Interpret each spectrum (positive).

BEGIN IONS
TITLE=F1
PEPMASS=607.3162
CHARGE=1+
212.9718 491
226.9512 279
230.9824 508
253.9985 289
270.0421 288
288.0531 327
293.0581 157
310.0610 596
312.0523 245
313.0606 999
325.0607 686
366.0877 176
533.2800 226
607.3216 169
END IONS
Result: Ranked ion formulas (unconfirmed): C30H47N4O7S+ (score 0.15, explains 92%). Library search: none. RT = 480 s

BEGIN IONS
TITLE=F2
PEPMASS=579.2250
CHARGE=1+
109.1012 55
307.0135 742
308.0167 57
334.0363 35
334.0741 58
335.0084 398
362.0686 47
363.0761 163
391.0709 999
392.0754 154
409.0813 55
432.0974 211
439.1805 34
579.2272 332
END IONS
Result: Best ion formula, uncertain: C32H35O10+. A better scan would help confirm this. Some main peaks are unassigned, so the spectrum may be mixed. RT = 314 s

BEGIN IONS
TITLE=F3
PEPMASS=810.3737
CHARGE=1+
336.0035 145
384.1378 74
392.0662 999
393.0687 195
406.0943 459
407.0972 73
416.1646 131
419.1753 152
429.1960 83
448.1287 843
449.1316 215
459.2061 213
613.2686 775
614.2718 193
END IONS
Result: Best ion formula, uncertain: C36H60NO19+. A better scan would help confirm this. Confidence 0.90. RT = 351 s.
Assigned peaks: 336.0035 C6H10NO15+; 384.1378 C28H18NO+; 392.0662 C10H18NO15+; 416.1646 C29H22NO2+; 419.1753 C15H31O13+; 429.1960 C17H33O12+; 448.1287 C14H26NO15+; 459.2061 C18H35O13+; 613.2686 C26H45O16+

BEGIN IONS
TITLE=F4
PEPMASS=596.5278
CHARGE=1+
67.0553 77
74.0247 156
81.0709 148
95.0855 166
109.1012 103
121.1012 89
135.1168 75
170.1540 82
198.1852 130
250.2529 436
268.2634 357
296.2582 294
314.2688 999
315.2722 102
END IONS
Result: Fragments with one fitting formula: 170.1540 C10H20NO+, 135.1168 C10H15+, 109.1012 C8H13+, 95.0855 C7H11+. No formula scored well. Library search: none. RT = 542 s

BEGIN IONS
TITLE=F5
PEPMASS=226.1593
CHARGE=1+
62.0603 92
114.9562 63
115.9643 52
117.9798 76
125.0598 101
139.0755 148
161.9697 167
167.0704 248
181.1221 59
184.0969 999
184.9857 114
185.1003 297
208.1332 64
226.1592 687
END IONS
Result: Fragments with one fitting formula: 62.0603 C2H8NO+. No formula scored well. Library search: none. RT = 434 s

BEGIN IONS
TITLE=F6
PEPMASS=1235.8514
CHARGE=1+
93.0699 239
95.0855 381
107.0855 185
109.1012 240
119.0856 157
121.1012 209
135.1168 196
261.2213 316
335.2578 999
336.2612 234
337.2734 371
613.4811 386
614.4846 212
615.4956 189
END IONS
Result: Fragments with one fitting formula: 135.1168 C10H15+, 119.0856 C9H11+, 109.1012 C8H13+, 107.0855 C8H11+, 95.0855 C7H11+, 93.0699 C7H9+. No formula scored well. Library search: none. RT = 689 s

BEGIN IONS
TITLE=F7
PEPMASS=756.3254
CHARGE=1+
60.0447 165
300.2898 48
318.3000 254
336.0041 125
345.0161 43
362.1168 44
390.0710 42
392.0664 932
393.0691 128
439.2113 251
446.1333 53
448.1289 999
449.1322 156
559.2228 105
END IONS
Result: Fragments with one fitting formula: 60.0447 C2H6NO+. Ranked ion formulas (unconfirmed): C43H47N3NaO8+ (score 0.10, explains 98%). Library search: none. RT = 354 s

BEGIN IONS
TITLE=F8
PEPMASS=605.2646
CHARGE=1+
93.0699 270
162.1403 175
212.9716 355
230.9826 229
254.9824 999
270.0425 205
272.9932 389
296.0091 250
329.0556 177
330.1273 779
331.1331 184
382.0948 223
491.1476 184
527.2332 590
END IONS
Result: Fragments with one fitting formula: 93.0699 C7H9+. No formula scored well. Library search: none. RT = 365 s

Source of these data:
Organism: Alternaria
Acquired on: Q Exactive
Extract: ethyl acetate
Method: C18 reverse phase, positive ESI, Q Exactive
Material: fungal culture extract
Time: 3 weeks
Dataset: Chemical and Genetic Fungal Diversity
Repository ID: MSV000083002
